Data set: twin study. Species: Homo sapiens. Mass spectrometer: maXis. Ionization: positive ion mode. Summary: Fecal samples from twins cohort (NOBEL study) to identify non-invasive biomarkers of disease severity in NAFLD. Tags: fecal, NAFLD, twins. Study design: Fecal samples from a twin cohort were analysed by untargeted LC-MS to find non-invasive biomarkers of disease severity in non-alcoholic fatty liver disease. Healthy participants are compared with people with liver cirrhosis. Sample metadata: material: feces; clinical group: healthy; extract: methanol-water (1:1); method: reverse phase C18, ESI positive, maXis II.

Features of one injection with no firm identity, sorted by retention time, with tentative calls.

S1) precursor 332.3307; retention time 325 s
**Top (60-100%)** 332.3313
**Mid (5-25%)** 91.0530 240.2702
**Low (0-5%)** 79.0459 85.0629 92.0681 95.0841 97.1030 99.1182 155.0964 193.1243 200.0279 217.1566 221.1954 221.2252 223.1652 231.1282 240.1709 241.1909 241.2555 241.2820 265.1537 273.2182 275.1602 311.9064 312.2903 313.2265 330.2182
Tentatively Benzyl-dimethyl-tetradecylammonium, CCCCCCCCCCCCCC[N+](C)(C)Cc1ccccc1 or a related isomer (C23H42N, [M]+).

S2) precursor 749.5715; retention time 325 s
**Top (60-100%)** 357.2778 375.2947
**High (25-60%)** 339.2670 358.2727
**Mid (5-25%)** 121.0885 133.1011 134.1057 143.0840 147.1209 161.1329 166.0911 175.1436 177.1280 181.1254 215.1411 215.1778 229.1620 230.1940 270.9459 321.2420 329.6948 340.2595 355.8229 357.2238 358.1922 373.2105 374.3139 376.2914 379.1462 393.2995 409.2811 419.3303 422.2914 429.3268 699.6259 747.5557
Tentative composition C48H77O6+. This scan alone may not settle the call.

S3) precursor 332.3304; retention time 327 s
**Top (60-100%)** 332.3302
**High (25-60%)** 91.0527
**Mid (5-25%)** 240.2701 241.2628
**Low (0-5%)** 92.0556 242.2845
Tentatively Benzyl-dimethyl-tetradecylammonium, CCCCCCCCCCCCCC[N+](C)(C)Cc1ccccc1 or a related isomer (C23H42N, [M]+). Likely class: Benzene and substituted derivatives. This scan alone may not settle the call.
Peak assignments: 332.3302 C23H42N+ (precursor); 91.0527 C7H7+
Candidates, with the chance of each: Benzyl-dimethyl-tetradecylammonium, CCCCCCCCCCCCCC[N+](C)(C)Cc1ccccc1 as [M]+, p=0.53; N-benzylhexadecan-1-amine, CCCCCCCCCCCCCCCCNCc1ccccc1 as [M+H]+, p=0.07; N-benzyl-14-methylpentadecan-1-amine, CC(C)CCCCCCCCCCCCCNCc1ccccc1 as [M+H]+, p=0.06; other, p=0.34

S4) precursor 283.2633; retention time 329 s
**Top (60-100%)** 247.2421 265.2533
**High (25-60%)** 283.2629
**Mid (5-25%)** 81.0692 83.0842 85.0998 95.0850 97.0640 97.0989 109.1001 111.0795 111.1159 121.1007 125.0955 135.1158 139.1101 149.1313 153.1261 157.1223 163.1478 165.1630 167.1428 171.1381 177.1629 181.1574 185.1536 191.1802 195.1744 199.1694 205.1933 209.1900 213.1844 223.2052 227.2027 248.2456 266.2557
Ion formula C18H35O2+; adduct and structure open. This scan alone may not settle the call.

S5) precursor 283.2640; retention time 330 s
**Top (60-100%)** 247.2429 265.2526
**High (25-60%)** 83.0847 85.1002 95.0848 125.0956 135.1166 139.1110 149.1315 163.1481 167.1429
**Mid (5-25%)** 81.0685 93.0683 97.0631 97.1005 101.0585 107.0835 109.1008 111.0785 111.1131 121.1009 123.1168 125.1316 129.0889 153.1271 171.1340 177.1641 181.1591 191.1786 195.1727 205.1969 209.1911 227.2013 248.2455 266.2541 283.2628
Ion formula C18H35O2+; adduct and structure open.
Peak assignments: 283.2628 C18H35O2+ (precursor); 265.2526 C18H33O+ (loss of H2O); 195.1727 C13H23O+ (loss of C5H12O); 167.1429 C11H19O+; 153.1271 C10H17O+; 149.1315 C11H17+; 139.1110 C9H15O+; 135.1166 C10H15+; 125.1316 C9H17+; 125.0956 C8H13O+; 123.1168 C9H15+; 121.1009 C9H13+; 109.1008 C8H13+; 101.0585 C5H9O2+; 97.1005 C7H13+; 95.0848 C7H11+; 93.0683 C7H9+; 85.1002 C6H13+; 83.0847 C6H11+; 81.0685 C6H9+

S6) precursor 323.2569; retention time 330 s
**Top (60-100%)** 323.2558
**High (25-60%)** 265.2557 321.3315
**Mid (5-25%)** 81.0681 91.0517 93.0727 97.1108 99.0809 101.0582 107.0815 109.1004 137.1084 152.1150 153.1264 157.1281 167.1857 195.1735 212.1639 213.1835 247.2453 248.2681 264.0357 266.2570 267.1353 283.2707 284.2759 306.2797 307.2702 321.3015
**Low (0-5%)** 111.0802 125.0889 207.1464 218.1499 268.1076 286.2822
Tentative composition C20H35O3+. This scan alone may not settle the call. Some main peaks are unassigned, so the spectrum may be mixed.

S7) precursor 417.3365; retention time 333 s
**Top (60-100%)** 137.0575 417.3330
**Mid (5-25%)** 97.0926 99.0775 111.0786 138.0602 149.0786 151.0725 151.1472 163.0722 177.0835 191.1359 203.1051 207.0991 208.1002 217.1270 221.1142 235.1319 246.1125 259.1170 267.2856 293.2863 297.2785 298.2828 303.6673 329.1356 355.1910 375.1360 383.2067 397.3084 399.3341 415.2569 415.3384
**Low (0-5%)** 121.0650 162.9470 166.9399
Tentative composition C27H45O3+.

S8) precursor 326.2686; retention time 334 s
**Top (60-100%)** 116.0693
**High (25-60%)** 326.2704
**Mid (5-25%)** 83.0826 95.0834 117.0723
Tentative composition C19H36NO3+. This scan alone may not settle the call.
Peak assignments: 326.2704 C19H36NO3+ (precursor); 116.0693 C5H10NO2+

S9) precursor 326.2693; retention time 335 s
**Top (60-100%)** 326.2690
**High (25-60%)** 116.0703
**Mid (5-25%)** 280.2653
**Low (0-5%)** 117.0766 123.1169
Tentative composition C19H36NO3+. This scan alone may not settle the call.
Peak assignments: 326.2690 C19H36NO3+ (precursor); 123.1169 C9H15+; 116.0703 C5H10NO2+

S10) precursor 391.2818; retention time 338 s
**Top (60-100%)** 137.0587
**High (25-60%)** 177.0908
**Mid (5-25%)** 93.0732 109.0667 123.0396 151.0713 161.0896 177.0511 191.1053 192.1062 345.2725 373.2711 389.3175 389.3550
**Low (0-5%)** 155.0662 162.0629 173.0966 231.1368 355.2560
Tentative composition C24H39O4+.
Peak assignments: 373.2711 C24H37O3+ (loss of H2O); 231.1368 C15H19O2+; 191.1053 C12H15O2+; 177.0908 C11H13O2+; 137.0587 C8H9O2+

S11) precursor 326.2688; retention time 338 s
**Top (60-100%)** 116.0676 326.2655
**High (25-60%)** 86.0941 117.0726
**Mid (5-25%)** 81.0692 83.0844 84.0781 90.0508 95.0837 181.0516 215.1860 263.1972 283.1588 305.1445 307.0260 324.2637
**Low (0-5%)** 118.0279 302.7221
Ion formula C19H36NO3+; adduct and structure open. Some main peaks are unassigned, so the spectrum may be mixed.

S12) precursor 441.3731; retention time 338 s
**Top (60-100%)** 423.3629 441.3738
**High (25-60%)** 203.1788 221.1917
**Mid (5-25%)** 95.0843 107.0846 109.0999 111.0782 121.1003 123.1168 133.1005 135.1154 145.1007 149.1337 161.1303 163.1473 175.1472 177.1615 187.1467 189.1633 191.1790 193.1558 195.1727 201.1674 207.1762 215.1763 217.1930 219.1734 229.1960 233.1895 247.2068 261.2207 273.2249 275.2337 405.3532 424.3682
Low-mass fragments fit 163.1473 C12H19+, 145.1007 C11H13+, 135.1154 C10H15+, 133.1005 C10H13+, 123.1168 C9H15+, 121.1003 C9H13+, 109.0999 C8H13+, 107.0846 C8H11+, 95.0843 C7H11+.

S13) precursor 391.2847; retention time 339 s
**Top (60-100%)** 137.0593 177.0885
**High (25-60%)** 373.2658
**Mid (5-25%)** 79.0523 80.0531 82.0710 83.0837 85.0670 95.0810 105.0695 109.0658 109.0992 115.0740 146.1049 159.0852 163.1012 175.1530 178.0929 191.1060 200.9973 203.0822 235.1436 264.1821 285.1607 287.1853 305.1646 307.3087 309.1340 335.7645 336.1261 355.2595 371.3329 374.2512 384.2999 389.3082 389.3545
Tentative composition C24H39O4+. Some main peaks are unassigned, so the spectrum may be mixed.

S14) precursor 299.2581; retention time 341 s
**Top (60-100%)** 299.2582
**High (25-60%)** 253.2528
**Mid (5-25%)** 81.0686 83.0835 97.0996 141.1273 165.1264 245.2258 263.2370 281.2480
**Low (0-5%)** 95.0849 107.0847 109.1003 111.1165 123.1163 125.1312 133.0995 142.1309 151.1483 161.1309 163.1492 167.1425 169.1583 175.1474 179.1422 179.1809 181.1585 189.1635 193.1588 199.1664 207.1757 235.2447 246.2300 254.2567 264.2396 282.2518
Ion formula C18H35O3+; adduct and structure open. This scan alone may not settle the call.

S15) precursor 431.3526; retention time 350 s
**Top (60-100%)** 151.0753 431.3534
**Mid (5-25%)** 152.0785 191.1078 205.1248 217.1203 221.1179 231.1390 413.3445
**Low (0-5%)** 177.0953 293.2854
Ranked ion formulas (unconfirmed): C28H47O3+ (score 0.84, explains 44%). Assuming C28H47O3+: fragments: 217.1203 C14H17O2+, 151.0753 C9H11O2+.

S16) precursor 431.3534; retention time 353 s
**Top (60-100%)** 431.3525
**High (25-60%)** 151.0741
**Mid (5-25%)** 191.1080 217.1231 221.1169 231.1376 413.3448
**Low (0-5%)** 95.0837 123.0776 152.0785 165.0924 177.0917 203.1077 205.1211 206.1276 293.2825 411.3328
Ranked ion formulas (unconfirmed): C28H47O3+ (score 0.68, explains 45%). Assuming C28H47O3+: fragments: 293.2825 C20H37O+, 231.1376 C15H19O2+, 221.1169 C13H17O3+, 205.1211 C13H17O2+, 151.0741 C9H11O2+.
